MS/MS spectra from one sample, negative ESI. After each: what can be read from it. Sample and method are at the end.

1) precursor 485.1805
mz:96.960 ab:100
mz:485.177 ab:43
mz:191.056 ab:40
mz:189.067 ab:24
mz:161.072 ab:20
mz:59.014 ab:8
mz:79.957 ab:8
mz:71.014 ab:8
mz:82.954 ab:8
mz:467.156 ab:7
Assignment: Fragments with one fitting formula: 71.014 C3H3O2-, 59.014 C2H3O2-. CE 27.5.

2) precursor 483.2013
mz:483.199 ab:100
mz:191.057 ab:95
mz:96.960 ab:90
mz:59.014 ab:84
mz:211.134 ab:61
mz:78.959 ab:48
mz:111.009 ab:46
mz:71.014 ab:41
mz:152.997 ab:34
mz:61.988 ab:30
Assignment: Fragments with one fitting formula: 111.009 C5H3O3-, 71.014 C3H3O2-, 59.014 C2H3O2-. CE 27.5.

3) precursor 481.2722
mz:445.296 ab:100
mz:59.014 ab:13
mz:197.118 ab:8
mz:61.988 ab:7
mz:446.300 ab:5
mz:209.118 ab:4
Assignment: Ion formula probably C27H42ClO5-. Confidence 0.58. CE 27.5.
Fragment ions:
  445.296 C27H41O5- loss of HCl
  197.118 C11H17O3-
  59.014 C2H3O2-

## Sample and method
Organism listed for the study: Gardenia jasminoides
Acquired on: Q Exactive
Project: Reference metabolome of Gardenia jasminoides, several tissues, redundant spectra removed
